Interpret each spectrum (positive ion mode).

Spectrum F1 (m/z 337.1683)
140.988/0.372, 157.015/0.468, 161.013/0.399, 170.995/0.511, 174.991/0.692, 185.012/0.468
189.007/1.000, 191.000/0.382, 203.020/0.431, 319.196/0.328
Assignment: Likely metal adduct ion. Observed at 8.2 min.

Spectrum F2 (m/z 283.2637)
93.071/0.380 <C7H9+>, 95.087/0.665, 97.066/0.402, 107.086/0.783 <C8H11+>, 109.102/0.589 <C8H13+>, 111.081/0.427 <C7H11O+>
121.101/0.922 <C9H13+>, 135.118/1.000 <C10H15+>, 149.135/0.539, 163.149/0.423
Assignment: Ion formula C18H35O2+; adduct and structure open. This scan alone may not settle the call. Observed at 8.5 min.

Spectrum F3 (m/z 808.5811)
146.982/0.983 <C2H5NaO4P+>, 184.074/0.522, 603.537/0.257, 625.514/0.783, 626.586/0.314, 749.508/0.624 <C41H75NaO8P+ (C3H9N lost)>
750.514/0.264, 750.577/0.257 <C42H82NNaO6P+ (C2H2O2 lost)>, 806.569/0.181, 808.582/1.000 <C44H84NNaO8P+ precursor>
Assignment: Ion C44H84NNaO8P+, likely [M+Na]+ of C44H84NO8P; structure open. This scan alone may not settle the call. Observed at 8.6 min.

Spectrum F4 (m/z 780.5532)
146.982/1.000 <C2H5NaO4P+>, 164.991/0.129, 184.076/0.312 <C12H10NO+>, 575.504/0.373, 576.508/0.177, 597.488/0.742
598.489/0.315, 721.478/0.475 <C39H71NaO8P+ (C3H9N lost)>, 722.481/0.182, 780.552/0.616 <C42H80NNaO8P+ precursor>
Assignment: Tentatively the lipid PC 34:2 (C42H80NO8P, [M+Na]+). Observed at 8.6 min.

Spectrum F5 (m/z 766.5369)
109.102/0.187 <C8H13+>, 147.115/0.160, 184.072/1.000, 339.289/0.360 <C21H39O3+>, 340.289/0.216, 341.307/0.271 <C21H41O3+>
603.535/0.161 <C39H71O4+>, 625.515/0.825, 626.524/0.543, 627.538/0.365 <C41H71O4+>
Assignment: Ion formula C43H77NO8P+; adduct and structure open. Observed at 8.8 min.

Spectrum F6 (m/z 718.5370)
109.102/0.089 <C8H13+>, 165.166/0.060, 184.076/0.526 <C12H10NO+>, 239.242/0.058, 280.139/0.064, 575.506/0.111 <C37H67O4+>
577.517/1.000, 578.525/0.408, 579.529/0.149, 715.581/0.067
Assignment: Ion formula C39H77NO8P+; adduct and structure open. Observed at 8.9 min.

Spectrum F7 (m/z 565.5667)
159.117/0.142 <C12H15+>, 171.120/0.112, 281.291/0.195, 282.281/1.000 <C18H36NO+>, 283.283/0.149, 299.307/0.165 <C18H39N2O+>
309.328/0.106 <C20H41N2+>, 310.311/0.926 <C20H40NO+>, 311.314/0.139, 327.337/0.157 <C20H43N2O+>
Assignment: Ion C36H73N2O2+, likely [M+H]+ of C36H72N2O2; structure open. Observed at 9.1 min.
Structure candidates for C36H72N2O2 [M+H]+, most likely first: N-[2-(hexadecanoylamino)ethyl]octadecanamide, CCCCCCCCCCCCCCCCCC(=O)NCCNC(=O)CCCCCCCCCCCCCCC: 34% | N-[4-(hexadecanoylamino)butyl]hexadecanamide, CCCCCCCCCCCCCCCC(=O)NCCCCNC(=O)CCCCCCCCCCCCCCC: 10% | not listed: 56%

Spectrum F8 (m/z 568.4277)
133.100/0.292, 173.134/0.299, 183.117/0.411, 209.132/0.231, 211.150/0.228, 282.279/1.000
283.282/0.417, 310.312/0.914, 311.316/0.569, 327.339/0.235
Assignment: No confident match or formula. Observed at 9.2 min.

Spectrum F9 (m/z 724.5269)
119.085/0.142 <C9H11+>, 203.180/0.170 <C15H23+>, 266.284/0.226 <C18H36N+>, 279.268/0.267 <C19H35O+>, 337.103/0.250, 337.273/0.156 <C21H37O3+>
361.275/1.000 <C23H37O3+>, 362.276/0.228, 364.261/0.192 <C18H39NO4P+>, 583.510/0.174 <C39H67O3+>
Assignment: Ion formula C41H75NO7P+; adduct and structure open. This scan alone may not settle the call. Observed at 9.3 min.

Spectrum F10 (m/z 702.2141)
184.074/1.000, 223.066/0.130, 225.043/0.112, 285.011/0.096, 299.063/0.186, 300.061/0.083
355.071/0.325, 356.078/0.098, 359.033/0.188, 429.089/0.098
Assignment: Likely siloxane background ion. Observed at 9.6 min.

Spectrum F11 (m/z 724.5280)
175.131/0.130, 201.166/0.146, 203.179/0.333 <C15H23+>, 279.268/0.223 <C19H35O+>, 361.275/1.000 <C23H37O3+>, 362.275/0.197
363.292/0.152 <C23H39O3+>, 364.261/0.411 <C18H39NO4P+>, 495.278/0.208 <C26H42NO6P+•>, 551.322/0.133
Assignment: Ion C41H75NO7P+, likely [M+H]+ of C41H74NO7P; structure open. Observed at 9.6 min.

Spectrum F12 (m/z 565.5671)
281.297/0.178 <C18H37N2+>, 282.279/1.000 <C18H36NO+>, 283.282/0.169, 284.281/0.042, 299.306/0.164 <C18H39N2O+>, 309.330/0.172
310.311/0.857 <C20H40NO+>, 311.318/0.188, 327.339/0.191 <C20H43N2O+>, 328.338/0.068
Assignment: [M+H]+ of C36H72N2O2; probably N-[2-(hexadecanoylamino)ethyl]octadecanamide, CCCCCCCCCCCCCCCCCC(=O)NCCNC(=O)CCCCCCCCCCCCCCC or a near isomer. Class: Fatty Acyls. Observed at 9.7 min.
Structure candidates for C36H72N2O2 [M+H]+, most likely first: N-[2-(hexadecanoylamino)ethyl]octadecanamide, CCCCCCCCCCCCCCCCCC(=O)NCCNC(=O)CCCCCCCCCCCCCCC: 73% | not listed: 27%

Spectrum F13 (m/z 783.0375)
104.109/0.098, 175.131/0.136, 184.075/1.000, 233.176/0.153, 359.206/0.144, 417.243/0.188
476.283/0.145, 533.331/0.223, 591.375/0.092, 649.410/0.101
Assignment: No annotation. Observed at 9.9 min.

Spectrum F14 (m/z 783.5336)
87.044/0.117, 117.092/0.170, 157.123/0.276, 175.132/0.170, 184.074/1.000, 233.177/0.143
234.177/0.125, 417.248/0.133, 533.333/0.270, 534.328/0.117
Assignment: Fragments with one fitting formula: 157.123 C9H17O2+, 117.092 C6H13O2+, 87.044 C4H7O2+. Observed at 9.9 min.

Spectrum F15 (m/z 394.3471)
134.096/0.153 <C9H12N+>, 135.102/0.030, 178.086/0.007, 282.227/0.011, 322.259/0.031, 323.260/0.043 <C23H33N+•>
324.260/0.009, 355.259/0.008, 392.216/0.008, 394.348/1.000 <C28H44N+ precursor>
Assignment: [M+H]+ of C28H43N; best candidate, uncertain: DODPA, CC(C)(C)CC(C)(C)c1ccc(Nc2ccc(C(C)(C)CC(C)(C)C)cc2)cc1. This scan alone may not settle the call. Observed at 9.9 min.
Structure candidates for C28H43N [M+H]+, most likely first: DODPA, CC(C)(C)CC(C)(C)c1ccc(Nc2ccc(C(C)(C)CC(C)(C)C)cc2)cc1: 65% | CCC(C)CC(C)(C)c1ccc(Nc2ccc(C(C)(C)CC(C)(C)C)cc2)cc1: 4% | not listed: 31%

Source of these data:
Organism or sample type: Homo sapiens
Mass spectrometer: maXis
Material: breast milk
Method: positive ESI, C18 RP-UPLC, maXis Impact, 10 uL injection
Extract: methanol-water (4:1)
Clinical group: healthy
